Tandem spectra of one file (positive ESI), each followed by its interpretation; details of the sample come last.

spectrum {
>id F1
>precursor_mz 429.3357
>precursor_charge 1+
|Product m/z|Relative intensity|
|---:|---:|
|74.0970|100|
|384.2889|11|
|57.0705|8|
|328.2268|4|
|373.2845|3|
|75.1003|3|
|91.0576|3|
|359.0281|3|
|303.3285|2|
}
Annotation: Small ions: 74.0970 C4H12N+, 57.0705 C4H9+. No confident formula. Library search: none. Elutes at 665 s.

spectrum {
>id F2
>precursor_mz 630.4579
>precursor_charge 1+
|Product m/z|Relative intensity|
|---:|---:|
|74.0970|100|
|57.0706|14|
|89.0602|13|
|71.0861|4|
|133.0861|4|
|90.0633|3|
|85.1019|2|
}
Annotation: Candidate ion formulas, none certain: C34H64NO9+ (score 0.80, explains 71%). Under C34H64NO9+: main product ions: 71.0861 C5H11+, 57.0706 C4H9+. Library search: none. Elutes at 653 s.

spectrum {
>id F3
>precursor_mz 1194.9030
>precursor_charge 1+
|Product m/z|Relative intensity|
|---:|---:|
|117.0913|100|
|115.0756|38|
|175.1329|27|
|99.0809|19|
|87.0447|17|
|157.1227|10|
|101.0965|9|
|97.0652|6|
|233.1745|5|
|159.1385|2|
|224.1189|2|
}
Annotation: Small ions: 157.1227 C9H17O2+, 117.0913 C6H13O2+, 115.0756 C6H11O2+, 101.0965 C6H13O+, 99.0809 C6H11O+, 97.0652 C6H9O+, 87.0447 C4H7O2+. No confident formula. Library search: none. Elutes at 648 s.

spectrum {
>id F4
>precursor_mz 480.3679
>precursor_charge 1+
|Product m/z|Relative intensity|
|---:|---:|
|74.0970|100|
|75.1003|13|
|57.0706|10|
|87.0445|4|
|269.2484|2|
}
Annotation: Ion formula probably C28H50NO5+. Elutes at 649 s.
Annotated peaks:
  57.0706 C4H9+
  74.0970 C4H12N+

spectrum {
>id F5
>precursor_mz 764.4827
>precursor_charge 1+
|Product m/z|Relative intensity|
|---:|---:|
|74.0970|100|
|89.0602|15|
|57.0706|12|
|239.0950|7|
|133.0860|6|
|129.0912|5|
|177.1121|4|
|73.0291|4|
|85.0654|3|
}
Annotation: Small ions: 133.0860 C6H13O3+, 129.0912 C7H13O2+, 89.0602 C4H9O2+, 74.0970 C4H12N+. Often a marker: 89.0602 (polyethylene glycol unit); isomers are possible. No confident formula. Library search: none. Elutes at 641 s.

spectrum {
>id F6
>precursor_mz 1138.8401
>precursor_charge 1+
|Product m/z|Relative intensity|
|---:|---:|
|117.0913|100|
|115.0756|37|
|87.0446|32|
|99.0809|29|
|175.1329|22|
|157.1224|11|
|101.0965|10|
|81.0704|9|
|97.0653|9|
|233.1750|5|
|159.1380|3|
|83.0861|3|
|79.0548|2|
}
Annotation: [M+NH4]+ of C57H116O20; best candidate, uncertain: CC(O)COC(C)COC(C)COC(C)COC(C)COC(C)COC(C)COC(C)COC(C)COC(C)COC(C)COC(C)COC(C)COC(C)COC(C)COC(C)COC(C)COC(C)COC(C)CO. Elutes at 646 s.
Ranked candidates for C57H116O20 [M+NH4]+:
  CC(O)COC(C)COC(C)COC(C)COC(C)COC(C)COC(C)COC(C)COC(C)COC(C)COC(C)COC(C)COC(C)COC(C)COC(C)COC(C)COC(C)COC(C)COC(C)CO 0.61
  not listed 0.39
Annotated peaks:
  81.0704 C6H9+
  87.0446 C4H7O2+
  97.0653 C6H9O+
  99.0809 C6H11O+
  101.0965 C6H13O+
  115.0756 C6H11O2+
  117.0913 C6H13O2+
  157.1224 C9H17O2+
  175.1329 C9H19O3+
  233.1750 C12H25O4+

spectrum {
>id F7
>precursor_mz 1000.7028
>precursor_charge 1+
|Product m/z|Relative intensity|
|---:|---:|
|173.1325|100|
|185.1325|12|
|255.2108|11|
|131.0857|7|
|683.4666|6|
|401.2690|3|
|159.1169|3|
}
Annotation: Ion formula probably C65H94NO7+. Elutes at 645 s.
Ranked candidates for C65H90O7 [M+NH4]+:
  CC(C)c1ccc2c(c1)CCC1C(C)(C(=O)OCC(CO)(COC(=O)C3(C)CCCC4(C)c5ccc(C(C)C)cc5CCC34)COC(=O)C3(C)CCCC4(C)c5ccc(C(C)C)cc5CCC34)CCCC21C 0.30
  CC(C)c1ccc2c(c1)CCC1CC(C)(C(=O)OCC(CO)(COC(=O)C3(C)CCCC4(C)c5ccc(C(C)C)cc5CCC34)COC(=O)C3(C)CCCC4(C)c5ccc(C(C)C)cc5CCC34)CCC21C 0.04
  not listed 0.66
Annotated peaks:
  131.0857 C10H11+
  173.1325 C13H17+
  185.1325 C14H17+
  255.2108 C19H27+

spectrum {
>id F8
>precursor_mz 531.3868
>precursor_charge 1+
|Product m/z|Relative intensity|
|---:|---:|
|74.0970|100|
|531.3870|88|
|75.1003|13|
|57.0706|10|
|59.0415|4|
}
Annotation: Composition C27H56NaO8+; not identified further. Another ion of the same compound would help confirm this. Some main peaks are unassigned, so the spectrum may be mixed. Elutes at 641 s.

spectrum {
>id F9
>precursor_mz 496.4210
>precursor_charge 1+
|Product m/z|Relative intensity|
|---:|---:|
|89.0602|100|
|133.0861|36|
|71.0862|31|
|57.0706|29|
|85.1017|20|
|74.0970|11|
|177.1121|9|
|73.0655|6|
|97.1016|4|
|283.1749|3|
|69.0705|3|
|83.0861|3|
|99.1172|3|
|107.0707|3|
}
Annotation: [M+NH4]+ of C26H54O7; a weak lead is 3,6,9,12,15,18-Hexaoxadotriacontan-1-ol, CCCCCCCCCCCCCCOCCOCCOCCOCCOCCOCCO or something close to it. Likely class: Organooxygen compounds. Elutes at 656 s.
Ranked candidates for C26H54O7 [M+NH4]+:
  3,6,9,12,15,18-Hexaoxadotriacontan-1-ol, CCCCCCCCCCCCCCOCCOCCOCCOCCOCCOCCO 0.58
  not listed 0.42
Annotated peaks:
  57.0706 C4H9+
  71.0862 C5H11+
  73.0655 C4H9O+
  85.1017 C6H13+
  97.1016 C7H13+

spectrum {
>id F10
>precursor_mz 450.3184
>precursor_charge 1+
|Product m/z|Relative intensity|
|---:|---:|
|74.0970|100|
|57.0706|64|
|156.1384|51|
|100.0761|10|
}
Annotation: Small ions: 156.1384 C9H18NO+, 100.0761 C5H10NO+, 74.0970 C4H12N+. No confident formula. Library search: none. Elutes at 655 s.

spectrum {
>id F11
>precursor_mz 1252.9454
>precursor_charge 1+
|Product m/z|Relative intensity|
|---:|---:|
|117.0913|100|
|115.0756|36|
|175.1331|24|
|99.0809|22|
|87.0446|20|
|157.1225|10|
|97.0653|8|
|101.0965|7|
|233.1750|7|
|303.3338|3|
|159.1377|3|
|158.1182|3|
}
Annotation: Small ions: 157.1225 C9H17O2+, 117.0913 C6H13O2+, 115.0756 C6H11O2+, 101.0965 C6H13O+, 99.0809 C6H11O+, 97.0653 C6H9O+, 87.0446 C4H7O2+. No confident formula. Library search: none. Elutes at 655 s.

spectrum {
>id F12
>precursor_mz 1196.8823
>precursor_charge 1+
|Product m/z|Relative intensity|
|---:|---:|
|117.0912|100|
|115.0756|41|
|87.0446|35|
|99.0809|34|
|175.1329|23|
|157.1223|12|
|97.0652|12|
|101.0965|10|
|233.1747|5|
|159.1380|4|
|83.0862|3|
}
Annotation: [M+NH4]+ of C60H122O21; best candidate, uncertain: CC(O)COC(C)COC(C)COC(C)COC(C)COC(C)COC(C)COC(C)COC(C)COC(C)COC(C)COC(C)COC(C)COC(C)COC(C)COC(C)COC(C)COC(C)COC(C)COC(C)CO. Elutes at 656 s.
Ranked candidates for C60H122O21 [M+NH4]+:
  CC(O)COC(C)COC(C)COC(C)COC(C)COC(C)COC(C)COC(C)COC(C)COC(C)COC(C)COC(C)COC(C)COC(C)COC(C)COC(C)COC(C)COC(C)COC(C)COC(C)CO 0.66
  not listed 0.34
Annotated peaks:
  87.0446 C4H7O2+
  97.0652 C6H9O+
  99.0809 C6H11O+
  101.0965 C6H13O+
  115.0756 C6H11O2+
  117.0912 C6H13O2+
  157.1223 C9H17O2+
  175.1329 C9H19O3+
  233.1747 C12H25O4+

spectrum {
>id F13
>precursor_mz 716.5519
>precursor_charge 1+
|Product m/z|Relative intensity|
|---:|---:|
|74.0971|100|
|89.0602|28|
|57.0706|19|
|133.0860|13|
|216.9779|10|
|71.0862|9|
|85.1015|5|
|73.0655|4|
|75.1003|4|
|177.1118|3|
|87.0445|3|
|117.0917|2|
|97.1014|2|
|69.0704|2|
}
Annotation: Ion formula probably C36H78NO12+. The call may need more than this one scan. Elutes at 653 s.
Annotated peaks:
  57.0706 C4H9+
  71.0862 C5H11+
  73.0655 C4H9O+
  85.1015 C6H13+
  89.0602 C4H9O2+
  133.0860 C6H13O3+

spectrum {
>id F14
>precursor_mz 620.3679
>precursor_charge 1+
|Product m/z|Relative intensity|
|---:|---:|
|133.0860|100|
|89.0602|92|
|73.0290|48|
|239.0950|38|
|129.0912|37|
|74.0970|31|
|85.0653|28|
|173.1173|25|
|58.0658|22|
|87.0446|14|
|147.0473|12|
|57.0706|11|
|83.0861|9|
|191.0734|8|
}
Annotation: Small ions: 133.0860 C6H13O3+, 129.0912 C7H13O2+, 89.0602 C4H9O2+, 87.0446 C4H7O2+, 85.0653 C5H9O+, 83.0861 C6H11+, 74.0970 C4H12N+, 73.0290 C3H5O2+. Often a marker: 133.0860 (polyethylene glycol unit), 89.0602 (polyethylene glycol unit); isomers are possible. No confident formula. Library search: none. Elutes at 644 s.

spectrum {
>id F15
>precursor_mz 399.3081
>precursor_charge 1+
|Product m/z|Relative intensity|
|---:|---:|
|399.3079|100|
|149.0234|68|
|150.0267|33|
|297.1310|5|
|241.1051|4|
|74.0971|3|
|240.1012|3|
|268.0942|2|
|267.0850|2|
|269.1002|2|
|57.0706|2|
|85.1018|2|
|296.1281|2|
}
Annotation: Composition C21H44NaO5+; not identified further. Another ion of the same compound would help confirm this. Elutes at 642 s.

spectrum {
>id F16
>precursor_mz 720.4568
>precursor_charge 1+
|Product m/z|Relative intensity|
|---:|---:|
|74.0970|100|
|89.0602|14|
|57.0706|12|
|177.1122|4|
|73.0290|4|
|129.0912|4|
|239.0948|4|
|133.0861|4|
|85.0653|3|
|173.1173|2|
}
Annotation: Small ions: 89.0602 C4H9O2+, 74.0970 C4H12N+. No confident formula. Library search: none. Elutes at 643 s.

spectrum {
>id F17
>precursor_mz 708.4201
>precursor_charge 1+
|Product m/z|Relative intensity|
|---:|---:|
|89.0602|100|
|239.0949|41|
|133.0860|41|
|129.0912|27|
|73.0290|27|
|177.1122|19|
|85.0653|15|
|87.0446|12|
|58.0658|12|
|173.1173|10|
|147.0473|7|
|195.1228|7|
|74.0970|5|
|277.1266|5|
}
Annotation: Small ions: 173.1173 C9H17O3+, 133.0860 C6H13O3+, 129.0912 C7H13O2+, 89.0602 C4H9O2+, 87.0446 C4H7O2+, 85.0653 C5H9O+, 74.0970 C4H12N+, 73.0290 C3H5O2+. Often a marker: 133.0860 (polyethylene glycol unit), 89.0602 (polyethylene glycol unit); isomers are possible. No confident formula. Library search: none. Elutes at 641 s.

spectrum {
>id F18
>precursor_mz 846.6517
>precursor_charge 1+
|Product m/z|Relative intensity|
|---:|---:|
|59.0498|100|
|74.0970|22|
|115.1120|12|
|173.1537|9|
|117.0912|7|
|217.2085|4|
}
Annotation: Small ions: 173.1537 C10H21O2+, 117.0912 C6H13O2+, 115.1120 C7H15O+, 74.0970 C4H12N+, 59.0498 C3H7O+. No confident formula. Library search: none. Elutes at 660 s.

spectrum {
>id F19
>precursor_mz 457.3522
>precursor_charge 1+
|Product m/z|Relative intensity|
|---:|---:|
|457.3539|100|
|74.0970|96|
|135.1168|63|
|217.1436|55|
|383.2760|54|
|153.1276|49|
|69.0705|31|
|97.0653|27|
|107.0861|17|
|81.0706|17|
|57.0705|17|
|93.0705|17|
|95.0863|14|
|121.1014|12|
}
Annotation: Small ions: 153.1276 C10H17O+, 135.1168 C10H15+, 121.1014 C9H13+, 107.0861 C8H11+, 97.0653 C6H9O+, 95.0863 C7H11+, 93.0705 C7H9+, 81.0706 C6H9+, 74.0970 C4H12N+, 69.0705 C5H9+, 57.0705 C4H9+. No confident formula. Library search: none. Elutes at 642 s.

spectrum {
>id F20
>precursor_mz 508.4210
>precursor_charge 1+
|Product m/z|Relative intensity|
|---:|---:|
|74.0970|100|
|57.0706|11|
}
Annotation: Ion formula probably C27H58NO7+. Another ion of the same compound would help confirm this. Elutes at 648 s.
Annotated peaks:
  57.0706 C4H9+
  74.0970 C4H12N+

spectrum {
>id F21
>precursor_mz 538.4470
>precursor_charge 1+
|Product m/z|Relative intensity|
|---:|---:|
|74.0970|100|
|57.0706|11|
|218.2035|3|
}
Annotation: Candidate ion formulas, none certain: C32H60NO5+ (score 0.61, explains 67%). Under C32H60NO5+: fragments: 74.0970 C4H12N+, 57.0706 C4H9+. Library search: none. Elutes at 661 s.

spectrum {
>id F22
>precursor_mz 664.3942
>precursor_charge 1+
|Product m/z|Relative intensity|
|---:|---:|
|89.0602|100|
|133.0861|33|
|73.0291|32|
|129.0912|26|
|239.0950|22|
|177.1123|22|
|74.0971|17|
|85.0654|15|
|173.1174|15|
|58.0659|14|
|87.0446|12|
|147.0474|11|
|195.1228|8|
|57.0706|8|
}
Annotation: Small ions: 173.1174 C9H17O3+, 133.0861 C6H13O3+, 129.0912 C7H13O2+, 89.0602 C4H9O2+, 87.0446 C4H7O2+, 85.0654 C5H9O+, 74.0971 C4H12N+, 73.0291 C3H5O2+. Often a marker: 133.0861 (polyethylene glycol unit), 89.0602 (polyethylene glycol unit); isomers are possible. No confident formula. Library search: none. Elutes at 643 s.

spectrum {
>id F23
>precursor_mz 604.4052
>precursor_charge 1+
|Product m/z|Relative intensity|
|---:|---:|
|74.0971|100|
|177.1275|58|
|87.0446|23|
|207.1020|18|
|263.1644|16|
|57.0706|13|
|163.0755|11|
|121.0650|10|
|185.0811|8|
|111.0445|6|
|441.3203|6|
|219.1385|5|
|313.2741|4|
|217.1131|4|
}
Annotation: Candidate ion formulas, none certain: C31H58NO10+ (score 0.73, explains 85%). Under C31H58NO10+: main product ions: 313.2741 C19H37O3+, 263.1644 C16H23O3+, 219.1385 C14H19O2+, 207.1020 C12H15O3+, 185.0811 C9H13O4+, 177.1275 C12H17O+, 163.0755 C10H11O2+, 121.0650 C8H9O+, 111.0445 C6H7O2+, 87.0446 C4H7O2+, 57.0706 C4H9+. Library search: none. Elutes at 650 s.

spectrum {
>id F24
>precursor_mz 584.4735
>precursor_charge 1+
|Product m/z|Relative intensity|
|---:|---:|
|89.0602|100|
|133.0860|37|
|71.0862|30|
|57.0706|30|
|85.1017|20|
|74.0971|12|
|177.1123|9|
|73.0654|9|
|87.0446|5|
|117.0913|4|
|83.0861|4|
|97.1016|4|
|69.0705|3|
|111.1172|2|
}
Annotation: [M+NH4]+ of C30H62O9; a weak lead is CCCCCCCCCCCCCCOCCOCCOCCOCCOCCOCCOCCOCCO or something close to it. Likely class: Organooxygen compounds. Elutes at 655 s.
Ranked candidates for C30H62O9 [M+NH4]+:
  CCCCCCCCCCCCCCOCCOCCOCCOCCOCCOCCOCCOCCO 0.61
  not listed 0.39
Annotated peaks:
  57.0706 C4H9+
  71.0862 C5H11+
  73.0654 C4H9O+
  85.1017 C6H13+
  87.0446 C4H7O2+
  89.0602 C4H9O2+
  133.0860 C6H13O3+
  177.1123 C8H17O4+

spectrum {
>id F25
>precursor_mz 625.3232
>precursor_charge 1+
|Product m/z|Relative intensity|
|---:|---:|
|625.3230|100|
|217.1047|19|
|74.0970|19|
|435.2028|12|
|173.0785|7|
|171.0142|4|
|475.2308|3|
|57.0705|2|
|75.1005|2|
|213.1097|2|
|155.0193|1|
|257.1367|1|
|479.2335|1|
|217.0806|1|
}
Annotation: Small ions: 74.0970 C4H12N+, 57.0705 C4H9+. No confident formula. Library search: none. Elutes at 644 s.

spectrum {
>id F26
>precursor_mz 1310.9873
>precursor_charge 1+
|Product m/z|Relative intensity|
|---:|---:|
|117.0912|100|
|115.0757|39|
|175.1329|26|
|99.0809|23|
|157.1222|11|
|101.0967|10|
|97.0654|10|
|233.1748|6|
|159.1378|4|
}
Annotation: Small ions: 117.0912 C6H13O2+, 115.0757 C6H11O2+, 101.0967 C6H13O+, 99.0809 C6H11O+, 97.0654 C6H9O+. No confident formula. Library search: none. Elutes at 665 s.

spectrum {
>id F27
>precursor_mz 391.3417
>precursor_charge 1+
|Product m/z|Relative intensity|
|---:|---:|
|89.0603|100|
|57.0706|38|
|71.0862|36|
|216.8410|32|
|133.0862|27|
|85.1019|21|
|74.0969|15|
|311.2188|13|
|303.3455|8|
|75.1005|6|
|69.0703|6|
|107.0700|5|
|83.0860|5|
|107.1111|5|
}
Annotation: [M+H]+ of C22H46O5; a weak lead is 2-[2-[2-(2-tetradecoxyethoxy)ethoxy]ethoxy]ethanol, CCCCCCCCCCCCCCOCCOCCOCCOCCO or something close to it. Likely class: Organooxygen compounds. Elutes at 659 s.
Ranked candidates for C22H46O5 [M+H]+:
  2-[2-[2-(2-tetradecoxyethoxy)ethoxy]ethoxy]ethanol, CCCCCCCCCCCCCCOCCOCCOCCOCCO 0.62
  not listed 0.38
Annotated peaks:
  57.0706 C4H9+
  69.0703 C5H9+
  71.0862 C5H11+
  83.0860 C6H11+
  85.1019 C6H13+
  107.0700 C4H11O3+

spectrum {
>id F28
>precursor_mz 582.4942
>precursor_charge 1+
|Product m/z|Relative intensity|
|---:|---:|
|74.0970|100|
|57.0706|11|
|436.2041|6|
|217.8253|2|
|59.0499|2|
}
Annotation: Ion formula probably C31H68NO8+. Elutes at 645 s.
Annotated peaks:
  57.0706 C4H9+

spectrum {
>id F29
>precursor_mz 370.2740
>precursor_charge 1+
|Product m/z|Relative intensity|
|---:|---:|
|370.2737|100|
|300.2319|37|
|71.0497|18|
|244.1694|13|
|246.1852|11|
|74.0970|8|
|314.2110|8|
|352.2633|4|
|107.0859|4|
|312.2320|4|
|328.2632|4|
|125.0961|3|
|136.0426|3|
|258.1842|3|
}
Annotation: Small ions: 125.0961 C8H13O+, 107.0859 C8H11+, 74.0970 C4H12N+, 71.0497 C4H7O+. No confident formula. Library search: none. Elutes at 649 s.

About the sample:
Instrument: Q Exactive HF
Study design: Exo-metabolomics of culture supernatant from iron oxidizing bacteria, compared with medium blanks. Supernatants were solid phase extracted and analysed by untargeted LC-MS/MS.
Preparation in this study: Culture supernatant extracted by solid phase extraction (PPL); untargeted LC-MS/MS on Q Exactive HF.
Run details: run type: medium control; extract: solid phase extraction (PPL)
Study: Iron Oxidizing Bacteria Exo-Metabolomics
Tags: Non-targeted Metabolomics, Iron Oxidizing Bacteria, Exo-Metabolome
